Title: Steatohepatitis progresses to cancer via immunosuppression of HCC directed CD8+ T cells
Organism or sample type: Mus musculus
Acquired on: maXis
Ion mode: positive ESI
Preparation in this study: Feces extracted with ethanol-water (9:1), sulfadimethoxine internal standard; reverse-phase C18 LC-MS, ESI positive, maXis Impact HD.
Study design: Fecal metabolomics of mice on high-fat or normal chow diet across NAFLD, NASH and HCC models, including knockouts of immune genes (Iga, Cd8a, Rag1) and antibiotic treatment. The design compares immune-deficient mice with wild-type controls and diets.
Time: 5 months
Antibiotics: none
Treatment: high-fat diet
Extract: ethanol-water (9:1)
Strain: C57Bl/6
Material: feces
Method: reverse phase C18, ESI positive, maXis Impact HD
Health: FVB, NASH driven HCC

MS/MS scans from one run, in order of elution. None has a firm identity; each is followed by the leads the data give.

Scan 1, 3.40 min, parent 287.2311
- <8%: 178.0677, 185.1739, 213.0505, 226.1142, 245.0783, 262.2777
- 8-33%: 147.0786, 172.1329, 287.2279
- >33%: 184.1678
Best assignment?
Tentative formulas, best first: C15H31N2O3+ (score 0.26, explains 35%). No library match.

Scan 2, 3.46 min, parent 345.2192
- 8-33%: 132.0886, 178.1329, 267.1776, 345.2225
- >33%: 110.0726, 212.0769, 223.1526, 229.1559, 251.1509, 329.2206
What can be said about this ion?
No formula scored well. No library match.

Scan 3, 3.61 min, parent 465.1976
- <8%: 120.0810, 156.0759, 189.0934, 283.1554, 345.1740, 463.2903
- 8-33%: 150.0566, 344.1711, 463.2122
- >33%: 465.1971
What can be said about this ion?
Composition C24H30N2NaO6+; not identified further. Another ion of the same compound would help confirm this.

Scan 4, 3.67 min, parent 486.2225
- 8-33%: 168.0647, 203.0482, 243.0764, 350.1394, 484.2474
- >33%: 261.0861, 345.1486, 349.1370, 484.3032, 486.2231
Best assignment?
No formula scored well. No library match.

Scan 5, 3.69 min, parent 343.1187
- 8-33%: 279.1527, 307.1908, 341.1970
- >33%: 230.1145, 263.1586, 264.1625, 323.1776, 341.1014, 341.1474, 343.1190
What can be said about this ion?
No formula scored well. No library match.

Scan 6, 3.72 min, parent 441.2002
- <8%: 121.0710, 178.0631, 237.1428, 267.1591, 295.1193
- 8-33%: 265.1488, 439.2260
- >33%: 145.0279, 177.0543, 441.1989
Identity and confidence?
Likely Diferuloyl putrescine, COc1cc(C=CC(=O)NCCCCNC(=O)C=Cc2ccc(O)c(OC)c2)ccc1O or a close isomer (C24H28N2O6, [M+H]+). Likely class: Cinnamic acids and derivatives. (p = 0.75).
Ranked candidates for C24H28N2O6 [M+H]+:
  Diferuloyl putrescine, COc1cc(C=CC(=O)NCCCCNC(=O)C=Cc2ccc(O)c(OC)c2)ccc1O, p=45%
  not listed, p=55%
Peaks:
  145.0279 C9H5O2+
  177.0543 C10H9O3+
  178.0631 C13H8N+
  237.1428 C9H21N2O5+
  267.1591 C15H23O4+
  441.1989 C24H29N2O6+ precursor

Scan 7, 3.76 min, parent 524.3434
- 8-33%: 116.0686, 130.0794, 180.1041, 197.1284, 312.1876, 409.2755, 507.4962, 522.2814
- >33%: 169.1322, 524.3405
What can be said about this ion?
Ion formula probably C26H46N5O6+. This scan alone may not settle the call. (p = 0.80).
Ranked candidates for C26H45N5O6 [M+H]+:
  CC(C)CC(NC(=O)C(N)C(C)C)C(=O)N1CCCC1C(=O)NC(C(=O)N1CCCC1C(=O)O)C(C)C, p=15%
  CC(C)CC(NC(=O)C(NC(=O)C1CCCN1C(=O)C(N)C(C)C)C(C)C)C(=O)N1CCCC1C(=O)O, p=5%
  not listed, p=80%
Peaks:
  169.1322 C9H17N2O+
  197.1284 C10H17N2O2+
  409.2755 C21H37N4O4+
  524.3405 C26H46N5O6+ precursor

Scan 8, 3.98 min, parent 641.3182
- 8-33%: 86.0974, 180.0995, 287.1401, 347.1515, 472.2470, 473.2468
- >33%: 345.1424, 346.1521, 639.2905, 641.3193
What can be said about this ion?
Fragments with one fitting formula: 86.0974 C5H12N+. No formula scored well. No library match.

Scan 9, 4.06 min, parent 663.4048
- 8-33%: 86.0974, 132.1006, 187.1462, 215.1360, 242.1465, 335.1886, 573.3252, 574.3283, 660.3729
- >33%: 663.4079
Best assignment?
Fragments with one fitting formula: 86.0974 C5H12N+. Possible markers: 86.0974 (leucine or isoleucine immonium). No formula scored well. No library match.

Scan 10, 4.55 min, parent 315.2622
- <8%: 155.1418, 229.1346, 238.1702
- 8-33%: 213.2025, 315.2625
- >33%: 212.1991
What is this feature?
Tentative formulas, best first: C17H35N2O3+ (score 0.13, explains 35%). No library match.

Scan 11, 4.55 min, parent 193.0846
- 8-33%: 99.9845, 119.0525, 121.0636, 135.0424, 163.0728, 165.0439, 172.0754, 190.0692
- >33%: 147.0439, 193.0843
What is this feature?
Ion C11H13O3+, likely [M+H]+ of C11H12O3; structure open. (p = 0.86).
Ranked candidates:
  Ethyl 3-phenylglycidate, CCOC(=O)C1OC1c1ccccc1 as [M+H]+, p=10%
  CCOC(=O)C=CC1=CC(O)C(O)=CC1 as [M+H-H2O]+, p=4%
  not listed, p=86%
Peaks:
  121.0636 C8H9O+
  135.0424 C8H7O2+
  147.0439 C9H7O2+
  193.0843 C11H13O3+ precursor

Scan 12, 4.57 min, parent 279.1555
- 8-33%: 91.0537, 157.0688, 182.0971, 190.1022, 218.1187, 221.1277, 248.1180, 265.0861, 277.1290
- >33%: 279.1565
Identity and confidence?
Ion formula probably C16H23O4+. This scan alone may not settle the call.

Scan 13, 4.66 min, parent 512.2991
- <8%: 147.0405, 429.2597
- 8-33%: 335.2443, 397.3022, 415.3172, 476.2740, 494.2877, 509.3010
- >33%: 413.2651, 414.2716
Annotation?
Mass differences fit H2O to 494.2877. No formula scored well. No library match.

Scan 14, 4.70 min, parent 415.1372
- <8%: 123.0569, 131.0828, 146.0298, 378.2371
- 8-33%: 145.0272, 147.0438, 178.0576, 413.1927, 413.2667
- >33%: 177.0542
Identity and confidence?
Ion C22H23O8+, likely [M+H]+ of C22H22O8; structure open. Likely class: Cinnamic acids and derivatives. (p = 0.80).
Peaks:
  145.0272 C9H5O2+
  147.0438 C9H7O2+
  177.0542 C10H9O3+

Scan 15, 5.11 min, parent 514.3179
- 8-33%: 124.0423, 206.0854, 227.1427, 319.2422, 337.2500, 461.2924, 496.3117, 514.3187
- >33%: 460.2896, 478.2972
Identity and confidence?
Ion formula probably C27H48NO6S+. Likely class: Steroids and steroid derivatives. (p = 0.89).
Peaks:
  124.0423 C3H10NO2S+
  227.1427 C16H19O+
  337.2500 C24H33O+
  478.2972 C27H44NO4S+
  514.3187 C27H48NO6S+ precursor

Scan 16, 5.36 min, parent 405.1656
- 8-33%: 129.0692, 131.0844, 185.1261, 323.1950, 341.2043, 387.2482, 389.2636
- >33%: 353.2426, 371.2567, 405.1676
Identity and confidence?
Fragments with one fitting formula: 129.0692 C10H9+. No formula scored well. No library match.

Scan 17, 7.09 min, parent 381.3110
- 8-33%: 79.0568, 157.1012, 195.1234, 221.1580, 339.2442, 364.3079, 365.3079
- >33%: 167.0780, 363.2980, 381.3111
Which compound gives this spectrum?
Mass differences fit H2O to 363.2980. Fragments with one fitting formula: 157.1012 C12H13+. No formula scored well. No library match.

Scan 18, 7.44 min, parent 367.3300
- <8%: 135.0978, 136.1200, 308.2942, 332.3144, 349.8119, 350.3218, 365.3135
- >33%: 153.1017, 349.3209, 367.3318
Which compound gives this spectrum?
Ion formula probably C22H43N2O2+. (p = 0.84).
Peaks:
  153.1017 C8H13N2O+
  308.2942 C20H38NO+
  349.3209 C22H41N2O+
  367.3318 C22H43N2O2+ precursor

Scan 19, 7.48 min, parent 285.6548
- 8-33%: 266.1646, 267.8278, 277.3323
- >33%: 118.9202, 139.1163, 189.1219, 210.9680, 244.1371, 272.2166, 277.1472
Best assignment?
No formula scored well. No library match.

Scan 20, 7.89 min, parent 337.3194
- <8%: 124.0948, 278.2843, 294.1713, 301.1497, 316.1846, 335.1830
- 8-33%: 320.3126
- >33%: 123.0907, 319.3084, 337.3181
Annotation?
Ion formula probably C21H41N2O+. (p = 0.83).
Ranked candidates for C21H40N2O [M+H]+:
  18-(4,5-dihydro-1H-imidazol-2-yl)octadec-17-en-2-ol, CC(O)CCCCCCCCCCCCCCC=CC1=NCCN1, p=10%
  18-(4,5-dihydro-1H-imidazol-2-yl)octadec-16-en-2-ol, CC(O)CCCCCCCCCCCCCC=CCC1=NCCN1, p=4%
  not listed, p=86%
Peaks:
  123.0907 C7H11N2+
  278.2843 C19H36N+
  319.3084 C21H39N2+
  337.3181 C21H41N2O+ precursor

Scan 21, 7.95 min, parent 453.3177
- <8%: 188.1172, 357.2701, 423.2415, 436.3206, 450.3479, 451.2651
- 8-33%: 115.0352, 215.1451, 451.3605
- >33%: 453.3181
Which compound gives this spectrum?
No formula scored well. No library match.

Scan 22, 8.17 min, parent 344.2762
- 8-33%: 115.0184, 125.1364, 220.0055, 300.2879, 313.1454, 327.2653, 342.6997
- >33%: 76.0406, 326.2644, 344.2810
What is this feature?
Ion formula probably C19H38NO4+.

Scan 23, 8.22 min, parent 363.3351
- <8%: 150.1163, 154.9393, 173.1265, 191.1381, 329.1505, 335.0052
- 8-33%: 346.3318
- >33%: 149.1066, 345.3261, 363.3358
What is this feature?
Ion C23H43N2O+, likely [M+H]+ of C23H42N2O; structure open. This scan alone may not settle the call. (p = 0.89).
Peaks:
  149.1066 C9H13N2+
  345.3261 C23H41N2+
  363.3358 C23H43N2O+ precursor

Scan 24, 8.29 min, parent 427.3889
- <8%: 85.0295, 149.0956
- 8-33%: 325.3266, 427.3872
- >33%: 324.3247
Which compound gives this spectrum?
Likely carboxymethyl-dimethyl-[3-(octadecanoylamino)propyl]azanium, CCCCCCCCCCCCCCCCCC(=O)NCCC[N+](C)(C)CC(=O)[O-] or a close isomer (C25H50N2O3, [M+H]+). Likely class: Carboxylic acids and derivatives. (p = 0.81).
Ranked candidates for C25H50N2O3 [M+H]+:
  carboxymethyl-dimethyl-[3-(octadecanoylamino)propyl]azanium, CCCCCCCCCCCCCCCCCC(=O)NCCC[N+](C)(C)CC(=O)[O-], p=81%
  not listed, p=19%
Peaks:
  149.0956 C10H13O+
  324.3247 C21H42NO+
  427.3872 C25H51N2O3+ precursor

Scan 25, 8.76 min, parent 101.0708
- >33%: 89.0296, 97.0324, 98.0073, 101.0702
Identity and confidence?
Ion formula probably C4H9N2O+. This scan alone may not settle the call.

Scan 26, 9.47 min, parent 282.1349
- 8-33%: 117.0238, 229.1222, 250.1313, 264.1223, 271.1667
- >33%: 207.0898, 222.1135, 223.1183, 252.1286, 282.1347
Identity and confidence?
Mass differences fit H2O to 264.1223, C2H4O2 to 222.1135. No formula scored well. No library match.

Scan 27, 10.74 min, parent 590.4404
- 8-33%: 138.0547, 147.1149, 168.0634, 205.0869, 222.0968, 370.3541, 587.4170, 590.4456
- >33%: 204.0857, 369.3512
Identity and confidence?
Tentatively CC(=O)NC1C(OC2CCC3(C)C(=CCC4C3CCC3(C)C(C(C)CCCC(C)C)CCC43)C2)OC(CO)C(O)C1O (C35H59NO6, [M+H]+). (p = 0.67).
Ranked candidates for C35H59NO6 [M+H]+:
  CC(=O)NC1C(OC2CCC3(C)C(=CCC4C3CCC3(C)C(C(C)CCCC(C)C)CCC43)C2)OC(CO)C(O)C1O, p=67%
  not listed, p=33%
Peaks:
  138.0547 C7H8NO2+
  147.1149 C11H15+
  168.0634 C8H10NO3+
  204.0857 C8H14NO5+
  222.0968 C8H16NO6+
  369.3512 C27H45+

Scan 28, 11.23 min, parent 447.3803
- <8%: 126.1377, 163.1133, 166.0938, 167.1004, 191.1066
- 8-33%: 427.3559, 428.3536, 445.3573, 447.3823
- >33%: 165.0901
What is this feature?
Ion C29H51O3+, likely [M+H]+ of C29H50O3; structure open. Likely class: Prenol lipids. (p = 0.82).
Ranked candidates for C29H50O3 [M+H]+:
  Cc1c(C)c2c(c(C)c1O)CCC(C)(CCCC(C)CC(O)CC(C)CCCC(C)C)O2, p=21%
  13-hydroxy-alpha-tocopherol, Cc1c(C)c2c(c(C)c1O)CCC(C)(CCCC(C)CCCC(C)CCCC(C)CO)O2, p=8%
  Cc1c(C)c2c(c(C)c1O)CCC(C)(CCCC(C)CCCC(C)CCCC(C)(C)O)O2, p=8%
  Cc1c(C)c2c(c(C)c1O)CCC(C)(CCCC(C)CCCC(C)CCC(O)C(C)C)O2, p=5%
  Cc1c(C)c2c(c(C)c1O)CCC(C)(COCCC(C)CCCC(C)CCCC(C)C)O2, p=4%
  not listed, p=54%
Peaks:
  165.0901 C10H13O2+
  191.1066 C12H15O2+
  447.3823 C29H51O3+ precursor

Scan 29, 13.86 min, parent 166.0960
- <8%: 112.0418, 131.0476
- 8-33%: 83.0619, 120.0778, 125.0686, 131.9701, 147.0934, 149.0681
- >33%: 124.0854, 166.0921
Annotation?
Mass differences fit NH3 to 149.0681, C2H2O to 124.0854. No formula scored well. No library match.

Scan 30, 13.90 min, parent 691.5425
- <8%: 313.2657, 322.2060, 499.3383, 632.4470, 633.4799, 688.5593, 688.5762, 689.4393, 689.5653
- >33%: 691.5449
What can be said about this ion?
No formula scored well. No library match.

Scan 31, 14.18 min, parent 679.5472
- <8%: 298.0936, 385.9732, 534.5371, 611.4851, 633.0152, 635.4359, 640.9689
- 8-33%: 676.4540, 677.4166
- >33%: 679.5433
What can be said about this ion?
Mass differences fit C5H8 to 611.4851. No formula scored well. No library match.

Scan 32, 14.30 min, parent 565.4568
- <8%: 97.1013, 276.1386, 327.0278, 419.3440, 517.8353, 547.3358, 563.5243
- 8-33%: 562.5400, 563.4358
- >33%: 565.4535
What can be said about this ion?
Fragments with one fitting formula: 97.1013 C7H13+. No formula scored well. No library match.

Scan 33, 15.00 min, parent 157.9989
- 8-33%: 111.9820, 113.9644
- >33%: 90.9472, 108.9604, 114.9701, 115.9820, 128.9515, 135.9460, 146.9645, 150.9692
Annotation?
Likely inorganic or metal-containing ion. This scan alone may not settle the call. (p = 0.78)
